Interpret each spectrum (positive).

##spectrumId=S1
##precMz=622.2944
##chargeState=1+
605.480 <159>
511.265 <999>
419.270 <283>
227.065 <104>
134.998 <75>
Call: Ion formula C36H45ClNO6+; adduct and structure open. This scan alone may not settle the call. Confidence 0.94. RT 881 s.

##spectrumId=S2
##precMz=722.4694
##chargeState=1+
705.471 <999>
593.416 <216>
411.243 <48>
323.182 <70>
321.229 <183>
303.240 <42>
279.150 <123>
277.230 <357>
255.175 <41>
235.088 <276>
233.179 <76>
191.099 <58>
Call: Ion formula C36H68NO13+; adduct and structure open. This scan alone may not settle the call. Confidence 0.93. RT 886 s.

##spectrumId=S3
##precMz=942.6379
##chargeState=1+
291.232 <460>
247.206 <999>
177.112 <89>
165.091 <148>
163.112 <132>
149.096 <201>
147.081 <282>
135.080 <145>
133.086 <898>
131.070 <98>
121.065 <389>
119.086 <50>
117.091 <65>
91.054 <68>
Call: [M+NH4]+ of C47H88O17; a weak lead is CCCCCCCCCc1ccc(OCCOCCOCCOCCOCCOCCOCCOCCOCCOCCOCCOCCOCCOCCOCCOCCO)cc1 or something close to it. Confidence 0.51. RT 886 s.
Chance of each structure for C47H88O17 [M+NH4]+: CCCCCCCCCc1ccc(OCCOCCOCCOCCOCCOCCOCCOCCOCCOCCOCCOCCOCCOCCOCCOCCO)cc1: 0.19; CCCCCC(C)(CC)c1ccc(OCCOCCOCCOCCOCCOCCOCCOCCOCCOCCOCCOCCOCCOCCOCCOCCO)cc1: 0.05; CCCCCCC(C)(C)c1ccc(OCCOCCOCCOCCOCCOCCOCCOCCOCCOCCOCCOCCOCCOCCOCCOCCO)cc1: 0.04; CCCC(C)(CC(C)C)c1ccc(OCCOCCOCCOCCOCCOCCOCCOCCOCCOCCOCCOCCOCCOCCOCCOCCO)cc1: 0.03; something else: 0.69

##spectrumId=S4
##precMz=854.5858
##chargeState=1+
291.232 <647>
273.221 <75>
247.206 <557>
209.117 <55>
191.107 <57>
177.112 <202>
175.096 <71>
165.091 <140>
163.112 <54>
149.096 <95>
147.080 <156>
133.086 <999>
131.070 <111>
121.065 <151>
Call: [M+NH4]+ of C43H80O15; a weak lead is CCCCCCCCCc1ccc(OCCOCCOCCOCCOCCOCCOCCOCCOCCOCCOCCOCCOCCOCCO)cc1 or something close to it. Confidence 0.52. RT 914 s.
Chance of each structure for C43H80O15 [M+NH4]+: CCCCCCCCCc1ccc(OCCOCCOCCOCCOCCOCCOCCOCCOCCOCCOCCOCCOCCOCCO)cc1: 0.15; CCC(C)CCC(CC)c1ccc(OCCOCCOCCOCCOCCOCCOCCOCCOCCOCCOCCOCCOCCOCCO)cc1: 0.04; CCCCCCC(C)(C)c1ccc(OCCOCCOCCOCCOCCOCCOCCOCCOCCOCCOCCOCCOCCOCCO)cc1: 0.03; something else: 0.78

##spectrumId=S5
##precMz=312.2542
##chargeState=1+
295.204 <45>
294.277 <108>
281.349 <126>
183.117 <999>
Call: Ion formula probably C18H34NO3+. This scan alone may not settle the call. Some main peaks are unassigned, so the spectrum may be mixed. RT 918 s.

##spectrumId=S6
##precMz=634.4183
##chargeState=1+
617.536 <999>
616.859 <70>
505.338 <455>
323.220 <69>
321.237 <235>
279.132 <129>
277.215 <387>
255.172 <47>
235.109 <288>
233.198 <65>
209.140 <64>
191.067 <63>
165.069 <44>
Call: Ion formula C32H60NO11+; adduct and structure open. This scan alone may not settle the call. RT 920 s.

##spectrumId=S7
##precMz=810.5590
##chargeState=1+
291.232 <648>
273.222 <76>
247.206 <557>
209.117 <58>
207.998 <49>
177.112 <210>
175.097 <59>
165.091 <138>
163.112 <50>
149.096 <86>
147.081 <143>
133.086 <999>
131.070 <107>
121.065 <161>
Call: [M+NH4]+ of C41H76O14; a weak lead is CCCCCCCCCc1ccc(OCCOCCOCCOCCOCCOCCOCCOCCOCCOCCOCCOCCOCCO)cc1 or something close to it. Confidence 0.53. RT 923 s.
Chance of each structure for C41H76O14 [M+NH4]+: CCCCCCCCCc1ccc(OCCOCCOCCOCCOCCOCCOCCOCCOCCOCCOCCOCCOCCO)cc1: 0.28; CCC(C)CCC(CC)c1ccc(OCCOCCOCCOCCOCCOCCOCCOCCOCCOCCOCCOCCOCCO)cc1: 0.06; CCCCCCC(C)(C)c1ccc(OCCOCCOCCOCCOCCOCCOCCOCCOCCOCCOCCOCCOCCO)cc1: 0.05; CCCCCC(C)(CC)c1ccc(OCCOCCOCCOCCOCCOCCOCCOCCOCCOCCOCCOCCOCCO)cc1: 0.04; something else: 0.57

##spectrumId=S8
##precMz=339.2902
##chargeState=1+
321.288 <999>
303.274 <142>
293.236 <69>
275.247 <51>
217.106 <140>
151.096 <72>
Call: Ion formula probably C21H39O3+. This scan alone may not settle the call. Some main peaks are unassigned, so the spectrum may be mixed. RT 927 s.

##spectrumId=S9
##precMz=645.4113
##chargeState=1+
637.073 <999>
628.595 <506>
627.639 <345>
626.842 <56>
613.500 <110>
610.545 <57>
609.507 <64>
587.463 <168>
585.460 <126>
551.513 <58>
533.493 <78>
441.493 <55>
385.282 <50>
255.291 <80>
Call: Ion formula probably C36H57N2O8+. This ion alone may not settle the call. Some main peaks are unassigned, so the spectrum may be mixed. RT 931 s.

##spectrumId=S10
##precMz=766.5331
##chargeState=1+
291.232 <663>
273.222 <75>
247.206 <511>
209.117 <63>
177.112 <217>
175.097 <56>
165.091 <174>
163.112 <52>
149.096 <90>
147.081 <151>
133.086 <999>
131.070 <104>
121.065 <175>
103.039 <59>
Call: [M+NH4]+ of C39H72O13; a weak lead is CCCCCCCCCc1ccc(OCCOCCOCCOCCOCCOCCOCCOCCOCCOCCOCCOCCO)cc1 or something close to it. Likely class: Phenol ethers. Confidence 0.53. RT 942 s.
Chance of each structure for C39H72O13 [M+NH4]+: CCCCCCCCCc1ccc(OCCOCCOCCOCCOCCOCCOCCOCCOCCOCCOCCOCCO)cc1: 0.25; CCC(C)CCC(CC)c1ccc(OCCOCCOCCOCCOCCOCCOCCOCCOCCOCCOCCOCCO)cc1: 0.04; CCCCCCC(C)(C)c1ccc(OCCOCCOCCOCCOCCOCCOCCOCCOCCOCCOCCOCCO)cc1: 0.03; something else: 0.68

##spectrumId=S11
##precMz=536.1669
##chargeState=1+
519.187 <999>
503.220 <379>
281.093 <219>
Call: Likely siloxane background ion. This scan alone may not settle the call. Confidence 0.93. RT 944 s.

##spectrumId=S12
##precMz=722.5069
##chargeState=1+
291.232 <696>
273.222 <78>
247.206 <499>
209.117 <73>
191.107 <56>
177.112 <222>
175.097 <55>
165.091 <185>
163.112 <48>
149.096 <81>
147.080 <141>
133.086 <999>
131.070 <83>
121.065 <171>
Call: [M+NH4]+ of C37H68O12; a weak lead is CCCCCCCCCc1ccc(OCCOCCOCCOCCOCCOCCOCCOCCOCCOCCOCCO)cc1 or something close to it. Likely class: Phenol ethers. Confidence 0.53. RT 949 s.
Chance of each structure for C37H68O12 [M+NH4]+: CCCCCCCCCc1ccc(OCCOCCOCCOCCOCCOCCOCCOCCOCCOCCOCCO)cc1: 0.28; CCCCCCC(C)(C)c1ccc(OCCOCCOCCOCCOCCOCCOCCOCCOCCOCCOCCO)cc1: 0.05; CCC(C)CCC(CC)c1ccc(OCCOCCOCCOCCOCCOCCOCCOCCOCCOCCOCCO)cc1: 0.05; CCCCCC(C)(CC)c1ccc(OCCOCCOCCOCCOCCOCCOCCOCCOCCOCCOCCO)cc1: 0.04; something else: 0.58

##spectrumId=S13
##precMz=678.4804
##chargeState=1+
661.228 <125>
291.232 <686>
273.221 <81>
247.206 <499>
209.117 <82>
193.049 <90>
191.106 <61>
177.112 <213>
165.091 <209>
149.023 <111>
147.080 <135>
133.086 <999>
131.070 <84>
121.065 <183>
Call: [M+NH4]+ of C35H64O11; a weak lead is CCCCCCCCCc1ccc(OCCOCCOCCOCCOCCOCCOCCOCCOCCOCCO)cc1 or something close to it. Confidence 0.52. RT 957 s.
Chance of each structure for C35H64O11 [M+NH4]+: CCCCCCCCCc1ccc(OCCOCCOCCOCCOCCOCCOCCOCCOCCOCCO)cc1: 0.22; CC(C)CC(C)CC(C)c1ccc(OCCOCCOCCOCCOCCOCCOCCOCCOCCOCCO)cc1: 0.06; CCC(C)CCC(CC)c1ccc(OCCOCCOCCOCCOCCOCCOCCOCCOCCOCCO)cc1: 0.06; CCCCCCC(C)(C)c1ccc(OCCOCCOCCOCCOCCOCCOCCOCCOCCOCCO)cc1: 0.04; CC(C)CCCCCCc1ccc(OCCOCCOCCOCCOCCOCCOCCOCCOCCOCCO)cc1: 0.03; something else: 0.59

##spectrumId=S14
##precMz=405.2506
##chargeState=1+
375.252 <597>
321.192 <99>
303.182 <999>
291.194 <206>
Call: Ranked ion formulas (unconfirmed): C21H33N4O4+ 0.17. RT 958 s.

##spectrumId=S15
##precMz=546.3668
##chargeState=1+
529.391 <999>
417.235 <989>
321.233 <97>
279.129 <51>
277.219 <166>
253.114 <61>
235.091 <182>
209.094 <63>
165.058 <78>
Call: Ion formula C28H52NO9+; adduct and structure open. This scan alone may not settle the call. Some main peaks are unassigned, so the spectrum may be mixed. RT 961 s.

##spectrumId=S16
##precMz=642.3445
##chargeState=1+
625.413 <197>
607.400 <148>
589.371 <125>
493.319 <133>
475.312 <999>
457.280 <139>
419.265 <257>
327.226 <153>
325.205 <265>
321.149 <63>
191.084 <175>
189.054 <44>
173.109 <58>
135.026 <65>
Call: Ion formula C39H48NO7+; adduct and structure open. Likely class: Benzene and substituted derivatives. This scan alone may not settle the call. Confidence 0.95. RT 962 s.

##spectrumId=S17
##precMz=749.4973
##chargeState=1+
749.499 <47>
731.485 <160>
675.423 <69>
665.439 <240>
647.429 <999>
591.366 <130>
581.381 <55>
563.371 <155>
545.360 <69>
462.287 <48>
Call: Neutral losses: H2O to 731.485. Ranked ion formulas (unconfirmed): C41H69N2O10+ 0.34. RT 963 s.

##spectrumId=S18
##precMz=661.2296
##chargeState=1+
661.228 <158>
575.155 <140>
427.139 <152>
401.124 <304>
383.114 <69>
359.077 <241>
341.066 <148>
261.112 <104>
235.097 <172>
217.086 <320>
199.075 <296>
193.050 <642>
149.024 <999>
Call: Ion formula probably C36H37O12+. Confidence 0.72. RT 965 s.
Chance of each structure for C36H36O12 [M+H]+: CC1(C)COC(=O)c2ccccc2C(=O)OCCOC(=O)c2ccccc2C(=O)OCC(C)(C)COC(=O)c2ccccc2C(=O)OC1 (in silico): 0.15; something else: 0.85

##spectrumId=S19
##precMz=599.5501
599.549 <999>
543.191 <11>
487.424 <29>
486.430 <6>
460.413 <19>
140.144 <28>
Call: Likely formula C35H66N8 ([M+H]+, ion C35H67N8+). Confidence 0.86. RT 968 s.
Chance of each structure for C35H66N8 [M+H]+: CC(C)(C)CC(C)(C)Nc1nc2nc(n1)N(C1CC(C)(C)NC(C)(C)C1)CCCCCCN2C1CC(C)(C)NC(C)(C)C1: 0.25; Cc1nc(NC2CCCCC2)nc(N(CCCCCCN(C)C2CC(C)(C)NC(C)(C)C2)C2CC(C)(C)NC(C)(C)C2)n1: 0.06; something else: 0.69

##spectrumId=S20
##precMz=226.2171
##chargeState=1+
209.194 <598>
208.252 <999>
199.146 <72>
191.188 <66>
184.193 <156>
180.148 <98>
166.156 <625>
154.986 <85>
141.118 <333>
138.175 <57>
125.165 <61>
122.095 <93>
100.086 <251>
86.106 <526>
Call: Ion formula probably C14H28NO+. This scan alone may not settle the call. Some main peaks are unassigned, so the spectrum may be mixed. RT 979 s.

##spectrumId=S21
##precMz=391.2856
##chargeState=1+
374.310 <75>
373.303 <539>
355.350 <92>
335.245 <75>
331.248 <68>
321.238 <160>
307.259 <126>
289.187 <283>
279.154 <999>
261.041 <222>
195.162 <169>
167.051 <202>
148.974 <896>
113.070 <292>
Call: Ion formula probably C24H39O4+. Some main peaks are unassigned, so the spectrum may be mixed. RT 980 s.

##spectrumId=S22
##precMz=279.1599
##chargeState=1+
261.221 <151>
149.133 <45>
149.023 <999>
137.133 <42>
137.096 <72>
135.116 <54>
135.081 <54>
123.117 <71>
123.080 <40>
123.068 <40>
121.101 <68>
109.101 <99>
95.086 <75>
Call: Likely formula C16H22O4 ([M+H]+, ion C16H23O4+). Likely class: Benzene and substituted derivatives. Confidence 0.96. RT 999 s.
Chance of each structure for C16H22O4 [M+H]+: Dibutyl phthalate, CCCCOC(=O)c1ccccc1C(=O)OCCCC: 0.20; Diisobutyl phthalate, CC(C)COC(=O)c1ccccc1C(=O)OCC(C)C: 0.11; MEHP, CCCCC(CC)COC(=O)c1ccccc1C(=O)O: 0.06; Octyl hydrogen phthalate, CCCCCCCCOC(=O)c1ccccc1C(=O)O: 0.04; something else: 0.59

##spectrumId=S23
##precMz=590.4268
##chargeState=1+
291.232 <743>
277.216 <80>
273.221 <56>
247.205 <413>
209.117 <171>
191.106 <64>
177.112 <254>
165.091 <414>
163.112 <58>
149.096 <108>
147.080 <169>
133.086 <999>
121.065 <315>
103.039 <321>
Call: [M+NH4]+ of C31H56O9; a weak lead is CCCCCCCCCc1ccc(OCCOCCOCCOCCOCCOCCOCCOCCO)cc1 or something close to it. Confidence 0.52. RT 1008 s.
Chance of each structure for C31H56O9 [M+NH4]+: CCCCCCCCCc1ccc(OCCOCCOCCOCCOCCOCCOCCOCCO)cc1: 0.17; CCCCCCC(C)(C)c1ccc(OCCOCCOCCOCCOCCOCCOCCOCCO)cc1: 0.11; something else: 0.72

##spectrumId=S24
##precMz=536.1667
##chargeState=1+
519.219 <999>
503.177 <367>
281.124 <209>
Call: Likely siloxane background ion. This scan alone may not settle the call. Confidence 0.93. RT 1011 s.

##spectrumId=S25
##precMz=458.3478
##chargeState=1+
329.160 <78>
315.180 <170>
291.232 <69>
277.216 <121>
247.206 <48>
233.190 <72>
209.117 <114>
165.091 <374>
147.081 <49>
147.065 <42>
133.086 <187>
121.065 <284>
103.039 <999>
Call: [M+NH4]+ of C25H44O6; a weak lead is CCCCCCC(C)(C)c1ccc(OCCOCCOCCOCCOCCO)cc1 or something close to it. Confidence 0.51. RT 1017 s.
Chance of each structure for C25H44O6 [M+NH4]+: CCCCCCC(C)(C)c1ccc(OCCOCCOCCOCCOCCO)cc1: 0.27; CCCCCCCCCc1ccc(OCCOCCOCCOCCOCCO)cc1: 0.16; something else: 0.57

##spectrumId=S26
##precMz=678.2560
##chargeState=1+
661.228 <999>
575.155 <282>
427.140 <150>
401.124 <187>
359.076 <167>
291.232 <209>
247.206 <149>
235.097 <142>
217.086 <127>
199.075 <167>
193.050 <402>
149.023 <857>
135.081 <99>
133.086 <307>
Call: Neutral losses: NH3 to 661.228. Likely formula C36H36O12 ([M+NH4]+, ion C36H40NO12+). Confidence 0.71. RT 1026 s.
Chance of each structure for C36H36O12 [M+NH4]+: CC1(C)COC(=O)c2ccc(cc2)C(=O)OCCOC(=O)c2ccc(cc2)C(=O)OCC(C)(C)COC(=O)c2ccc(cc2)C(=O)OC1 (in silico): 0.06; CC1(C)COC(=O)c2cccc(c2)C(=O)OCCOC(=O)c2cccc(c2)C(=O)OCC(C)(C)COC(=O)c2cccc(c2)C(=O)OC1 (in silico): 0.05; something else: 0.89

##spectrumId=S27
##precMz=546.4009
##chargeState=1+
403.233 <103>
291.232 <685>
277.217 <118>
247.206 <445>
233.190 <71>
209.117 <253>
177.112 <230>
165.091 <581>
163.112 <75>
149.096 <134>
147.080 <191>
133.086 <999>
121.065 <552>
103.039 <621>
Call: [M+NH4]+ of C29H52O8; a weak lead is CCCCCCCCCc1ccc(OCCOCCOCCOCCOCCOCCOCCO)cc1 or something close to it. Confidence 0.51. RT 1029 s.
Chance of each structure for C29H52O8 [M+NH4]+: CCCCCCCCCc1ccc(OCCOCCOCCOCCOCCOCCOCCO)cc1: 0.13; CCCCCCC(C)(C)c1ccc(OCCOCCOCCOCCOCCOCCOCCO)cc1: 0.13; something else: 0.74

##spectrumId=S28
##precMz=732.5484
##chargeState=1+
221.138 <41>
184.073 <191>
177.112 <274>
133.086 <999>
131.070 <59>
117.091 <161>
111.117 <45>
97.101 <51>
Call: [M+NH4]+ of C36H74O13; a weak lead is CCCCCCCCCCCCOCCOCCOCCOCCOCCOCCOCCOCCOCCOCCOCCOCCO or something close to it. Confidence 0.52. RT 1037 s.
Chance of each structure for C36H74O13 [M+NH4]+: CCCCCCCCCCCCOCCOCCOCCOCCOCCOCCOCCOCCOCCOCCOCCOCCO: 0.41; something else: 0.59

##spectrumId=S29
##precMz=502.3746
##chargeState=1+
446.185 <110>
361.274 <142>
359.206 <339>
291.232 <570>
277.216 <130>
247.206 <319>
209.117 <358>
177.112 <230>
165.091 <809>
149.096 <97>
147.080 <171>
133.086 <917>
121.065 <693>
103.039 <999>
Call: [M+NH4]+ of C27H48O7; a weak lead is CCCCCCCCCc1ccc(OCCOCCOCCOCCOCCOCCO)cc1 or something close to it. Confidence 0.51. RT 1049 s.
Chance of each structure for C27H48O7 [M+NH4]+: CCCCCCCCCc1ccc(OCCOCCOCCOCCOCCOCCO)cc1: 0.12; CCCCCCC(C)(C)c1ccc(OCCOCCOCCOCCOCCOCCO)cc1: 0.09; something else: 0.79

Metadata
Organism: Homo sapiens
Acquired on: LTQ Orbitrap Velos
Preparation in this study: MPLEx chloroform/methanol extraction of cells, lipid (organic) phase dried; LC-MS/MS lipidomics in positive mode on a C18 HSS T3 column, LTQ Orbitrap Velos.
Treatment: icMERS-CoV infection
Method: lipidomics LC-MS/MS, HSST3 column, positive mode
Time: 0 h
Material: primary lung fibroblasts
Title: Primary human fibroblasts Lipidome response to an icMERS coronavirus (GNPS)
